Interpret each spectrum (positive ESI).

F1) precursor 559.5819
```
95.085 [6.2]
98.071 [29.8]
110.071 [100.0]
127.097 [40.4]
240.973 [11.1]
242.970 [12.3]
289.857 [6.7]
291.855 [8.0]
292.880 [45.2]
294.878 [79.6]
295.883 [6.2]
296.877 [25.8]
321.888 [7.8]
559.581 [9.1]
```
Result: Reads as inorganic or metal-containing ion. (p = 0.80). Observed at 786 s.

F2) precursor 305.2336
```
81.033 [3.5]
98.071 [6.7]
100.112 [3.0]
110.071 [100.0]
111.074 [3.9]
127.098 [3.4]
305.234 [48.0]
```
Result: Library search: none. Ranked ion formulas (unconfirmed): C17H29N4O+, score 0.68; C16H33O5+, score 0.09. Top candidate: [M+H]+ of C17H28N4O. Assuming C17H29N4O+: peaks explained: 110.071 C5H8N3+, 98.071 C4H8N3+. Observed at 458 s.

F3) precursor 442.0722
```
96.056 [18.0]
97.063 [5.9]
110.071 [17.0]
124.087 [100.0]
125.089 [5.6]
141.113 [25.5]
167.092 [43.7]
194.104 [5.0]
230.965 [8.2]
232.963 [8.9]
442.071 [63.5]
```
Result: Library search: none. Ranked ion formulas (unconfirmed): C16H16N3O12+, score 0.16. Observed at 333 s.

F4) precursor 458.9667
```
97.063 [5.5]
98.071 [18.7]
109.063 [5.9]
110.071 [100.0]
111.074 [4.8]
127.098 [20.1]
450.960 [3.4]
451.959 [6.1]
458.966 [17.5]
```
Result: C15H17Br2N4O3+; most likely C15H16Br2N4O3 as [M+H]+. No structure assigned. (p = 0.73). Observed at 405 s.
Peaks: 97.063 C6H9O+; 98.071 C4H8N3+; 110.071 C5H8N3+; 127.098 C5H11N4+; 458.966 C15H17Br2N4O3+ precursor
Possible structures for C15H16Br2N4O3 [M+H]+ (probability): COc1c(Br)cc(CC(=O)C(=O)NCCc2c[nH]c(N)n2)cc1Br (in silico), p=13%; not listed, p=87%

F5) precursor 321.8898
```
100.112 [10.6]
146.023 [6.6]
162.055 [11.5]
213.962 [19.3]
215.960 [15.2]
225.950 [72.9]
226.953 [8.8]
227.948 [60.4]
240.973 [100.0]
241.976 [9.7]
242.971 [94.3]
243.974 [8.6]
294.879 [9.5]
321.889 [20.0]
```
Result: Reads as inorganic or metal-containing ion. (p = 0.80). Observed at 367 s.

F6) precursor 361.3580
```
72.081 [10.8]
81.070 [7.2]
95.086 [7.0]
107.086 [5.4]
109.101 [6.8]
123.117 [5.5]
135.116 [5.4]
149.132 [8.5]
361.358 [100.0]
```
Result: C24H45N2+; most likely C24H44N2 as [M+H]+. No structure assigned. (p = 0.88). Observed at 441 s.
Peaks: 72.081 C4H10N+; 81.070 C6H9+; 95.086 C7H11+; 107.086 C8H11+; 109.101 C8H13+; 123.117 C9H15+; 135.116 C10H15+; 149.132 C11H17+; 361.358 C24H45N2+ precursor

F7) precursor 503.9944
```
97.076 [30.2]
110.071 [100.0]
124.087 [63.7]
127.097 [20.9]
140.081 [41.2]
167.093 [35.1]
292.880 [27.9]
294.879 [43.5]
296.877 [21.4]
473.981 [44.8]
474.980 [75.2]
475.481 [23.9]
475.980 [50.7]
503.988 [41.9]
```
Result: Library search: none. No confident formula. Precursor loses CH2O to 473.981. Small ions: 97.076 C5H9N2+. Observed at 375 s.

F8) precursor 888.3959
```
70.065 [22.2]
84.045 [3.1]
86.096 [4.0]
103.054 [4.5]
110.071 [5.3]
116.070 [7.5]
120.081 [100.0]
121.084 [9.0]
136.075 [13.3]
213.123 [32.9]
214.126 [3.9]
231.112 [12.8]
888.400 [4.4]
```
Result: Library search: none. No confident formula. Small ions: 120.081 C8H10N+, 116.070 C5H10NO2+, 70.065 C4H8N+. Possible markers: 120.081 (phenylalanine immonium), 70.065 (proline immonium). Observed at 377 s.

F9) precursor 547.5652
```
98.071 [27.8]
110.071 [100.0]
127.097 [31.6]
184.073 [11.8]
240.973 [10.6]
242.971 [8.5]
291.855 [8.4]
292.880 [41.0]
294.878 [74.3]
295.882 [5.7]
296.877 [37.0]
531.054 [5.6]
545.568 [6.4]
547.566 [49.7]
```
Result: Reads as inorganic or metal-containing ion. (p = 0.80). Observed at 722 s.

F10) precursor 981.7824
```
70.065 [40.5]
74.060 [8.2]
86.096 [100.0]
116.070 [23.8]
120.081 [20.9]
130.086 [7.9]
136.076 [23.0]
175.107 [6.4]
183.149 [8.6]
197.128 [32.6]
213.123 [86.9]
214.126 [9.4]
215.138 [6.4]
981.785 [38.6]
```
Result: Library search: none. No confident formula. Small ions: 130.086 C6H12NO2+, 120.081 C8H10N+, 116.070 C5H10NO2+, 86.096 C5H12N+, 74.060 C3H8NO+, 70.065 C4H8N+. Possible markers: 120.081 (phenylalanine immonium), 86.096 (leucine or isoleucine immonium), 70.065 (proline immonium). Observed at 390 s.

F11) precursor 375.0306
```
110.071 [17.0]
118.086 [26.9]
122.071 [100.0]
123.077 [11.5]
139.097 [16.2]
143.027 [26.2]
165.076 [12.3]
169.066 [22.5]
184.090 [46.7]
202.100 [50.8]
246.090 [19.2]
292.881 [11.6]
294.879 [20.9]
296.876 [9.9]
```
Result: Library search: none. No confident formula. Small ions: 118.086 C5H12NO2+. Observed at 316 s.

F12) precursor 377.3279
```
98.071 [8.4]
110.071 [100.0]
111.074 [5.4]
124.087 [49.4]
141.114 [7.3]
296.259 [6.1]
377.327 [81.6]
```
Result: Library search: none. Ranked ion formulas (unconfirmed): C22H41N4O+, score 0.15. Observed at 580 s.

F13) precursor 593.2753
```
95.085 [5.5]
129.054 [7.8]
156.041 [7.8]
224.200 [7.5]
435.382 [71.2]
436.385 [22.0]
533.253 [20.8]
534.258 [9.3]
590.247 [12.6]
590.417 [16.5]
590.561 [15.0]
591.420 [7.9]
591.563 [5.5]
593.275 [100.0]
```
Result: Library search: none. No confident formula. Precursor loses C2H4O2 to 533.253. Observed at 900 s.

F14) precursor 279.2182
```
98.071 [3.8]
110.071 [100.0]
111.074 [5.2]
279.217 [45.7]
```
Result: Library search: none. Ranked ion formulas (unconfirmed): C15H27N4O+, score 0.46. Observed at 414 s.

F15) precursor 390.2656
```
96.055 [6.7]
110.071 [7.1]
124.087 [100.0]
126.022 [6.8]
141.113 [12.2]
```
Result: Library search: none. No confident formula. Observed at 666 s.

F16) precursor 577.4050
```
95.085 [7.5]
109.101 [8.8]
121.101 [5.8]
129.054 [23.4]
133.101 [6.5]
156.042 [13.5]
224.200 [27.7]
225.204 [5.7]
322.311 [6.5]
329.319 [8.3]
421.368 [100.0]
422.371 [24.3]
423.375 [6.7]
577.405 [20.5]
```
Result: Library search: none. No confident formula. Small ions: 133.101 C10H13+, 121.101 C9H13+, 109.101 C8H13+, 95.085 C7H11+. Observed at 866 s.

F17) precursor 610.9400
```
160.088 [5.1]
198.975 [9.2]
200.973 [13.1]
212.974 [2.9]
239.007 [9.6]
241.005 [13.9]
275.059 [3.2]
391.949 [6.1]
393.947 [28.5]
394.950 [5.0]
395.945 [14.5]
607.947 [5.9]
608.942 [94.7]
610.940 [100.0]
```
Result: Reads as inorganic or metal-containing ion. (p = 0.80). Observed at 411 s.

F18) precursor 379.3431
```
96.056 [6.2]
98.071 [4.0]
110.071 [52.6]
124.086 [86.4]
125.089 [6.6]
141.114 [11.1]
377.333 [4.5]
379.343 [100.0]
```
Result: C22H43N4O+; most likely C22H42N4O as [M+H]+. No structure assigned. Likely class: Fatty Acyls. A better scan would help confirm this. (p = 0.90). Observed at 626 s.
Peaks: 96.056 C4H6N3+; 98.071 C4H8N3+; 110.071 C5H8N3+; 124.086 C6H10N3+; 141.114 C6H13N4+; 379.343 C22H43N4O+ precursor
Possible structures for C22H42N4O [M+H]+ (probability): CCCCCCCCCCCCCCCC(=O)NCCCc1cnc(N)[nH]1 (in silico), p=18%; not listed, p=82%

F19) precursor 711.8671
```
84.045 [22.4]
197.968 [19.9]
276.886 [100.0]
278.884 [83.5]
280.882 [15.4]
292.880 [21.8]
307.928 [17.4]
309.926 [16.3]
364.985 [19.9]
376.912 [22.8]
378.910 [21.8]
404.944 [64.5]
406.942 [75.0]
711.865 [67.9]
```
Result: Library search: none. No confident formula. Small ions: 84.045 C4H6NO+. Possible markers: 84.045 (glutamate or glutamine fragment). Observed at 470 s.

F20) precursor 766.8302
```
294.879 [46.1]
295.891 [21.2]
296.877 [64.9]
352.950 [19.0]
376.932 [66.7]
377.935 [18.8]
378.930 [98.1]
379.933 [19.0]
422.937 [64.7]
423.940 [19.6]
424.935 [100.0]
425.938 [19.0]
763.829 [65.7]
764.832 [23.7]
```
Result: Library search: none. No confident formula. Observed at 411 s.

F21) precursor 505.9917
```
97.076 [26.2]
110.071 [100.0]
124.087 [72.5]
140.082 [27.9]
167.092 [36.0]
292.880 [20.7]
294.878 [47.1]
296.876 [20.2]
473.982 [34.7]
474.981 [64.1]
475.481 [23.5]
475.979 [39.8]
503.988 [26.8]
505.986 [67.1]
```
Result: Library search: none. No confident formula. Precursor loses CH2O to 475.979. Small ions: 97.076 C5H9N2+. Observed at 375 s.

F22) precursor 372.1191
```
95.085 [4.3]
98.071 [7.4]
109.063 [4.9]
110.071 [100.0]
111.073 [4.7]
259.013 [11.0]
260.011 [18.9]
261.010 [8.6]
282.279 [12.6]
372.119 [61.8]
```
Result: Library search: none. Ranked ion formulas (unconfirmed): C18H18N3O6+, score 0.50. Observed at 694 s.

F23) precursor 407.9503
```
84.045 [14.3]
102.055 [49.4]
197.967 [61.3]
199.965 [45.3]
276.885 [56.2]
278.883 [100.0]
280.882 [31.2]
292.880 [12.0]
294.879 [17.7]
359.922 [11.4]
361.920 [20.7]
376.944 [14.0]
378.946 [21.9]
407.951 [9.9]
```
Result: Reads as inorganic or metal-containing ion. (p = 0.80). Observed at 372 s.

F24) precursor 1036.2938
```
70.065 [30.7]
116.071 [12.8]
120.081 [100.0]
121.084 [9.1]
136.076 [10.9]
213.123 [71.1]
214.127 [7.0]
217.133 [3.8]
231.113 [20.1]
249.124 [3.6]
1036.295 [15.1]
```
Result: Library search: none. No confident formula. Small ions: 120.081 C8H10N+, 116.071 C5H10NO2+, 70.065 C4H8N+. Possible markers: 120.081 (phenylalanine immonium), 70.065 (proline immonium). Observed at 370 s.

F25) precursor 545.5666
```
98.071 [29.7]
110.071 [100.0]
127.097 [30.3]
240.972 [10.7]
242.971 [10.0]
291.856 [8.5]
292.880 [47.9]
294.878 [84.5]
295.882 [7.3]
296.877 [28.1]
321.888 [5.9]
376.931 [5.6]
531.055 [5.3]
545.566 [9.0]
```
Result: Reads as inorganic or metal-containing ion. (p = 0.80). Observed at 722 s.

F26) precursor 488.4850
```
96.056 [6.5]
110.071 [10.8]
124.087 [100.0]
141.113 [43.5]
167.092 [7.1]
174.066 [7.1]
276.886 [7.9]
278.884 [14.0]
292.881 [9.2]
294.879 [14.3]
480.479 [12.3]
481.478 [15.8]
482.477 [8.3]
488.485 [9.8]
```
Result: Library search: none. Ranked ion formulas (unconfirmed): C33H62NO+, score 0.17. Observed at 389 s.

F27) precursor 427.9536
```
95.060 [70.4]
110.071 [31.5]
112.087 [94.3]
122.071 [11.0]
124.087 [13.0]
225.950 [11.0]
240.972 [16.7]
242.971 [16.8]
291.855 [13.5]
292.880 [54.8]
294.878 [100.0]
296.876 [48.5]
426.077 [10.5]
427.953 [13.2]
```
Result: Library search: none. No confident formula. Small ions: 95.060 C5H7N2+. Observed at 361 s.

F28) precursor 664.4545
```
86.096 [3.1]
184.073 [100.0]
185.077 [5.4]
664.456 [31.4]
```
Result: C34H67NO9P+; most likely C34H66NO9P as [M+H]+. No structure assigned. Likely class: Glycerophospholipids. (p = 0.84). Observed at 719 s.
Peaks: 184.073 C5H15NO4P+; 664.456 C34H67NO9P+ precursor

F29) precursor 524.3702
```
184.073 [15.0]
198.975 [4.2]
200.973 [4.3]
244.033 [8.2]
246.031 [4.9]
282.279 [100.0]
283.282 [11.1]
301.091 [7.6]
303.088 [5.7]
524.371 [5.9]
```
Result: Best ion formula, uncertain: C26H55NO7P+. (p = 0.65). Observed at 670 s.
Peaks: 184.073 C5H15NO4P+; 282.279 C18H36NO+; 524.371 C26H55NO7P+ precursor

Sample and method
Source: Pseudoceratina (sponge)
Preparation in this study: Freeze-dried sponge tissue extracted in dichloromethane-methanol 1:1, resuspended in methanol; C18 reversed-phase UPLC, Bruker ImpactII Qq-TOF, positive ESI, data-dependent MS/MS.
Extract: dichloromethane-methanol (1:1)
Setting: Solomon Islands
Material: frozen sponge tissue
Method: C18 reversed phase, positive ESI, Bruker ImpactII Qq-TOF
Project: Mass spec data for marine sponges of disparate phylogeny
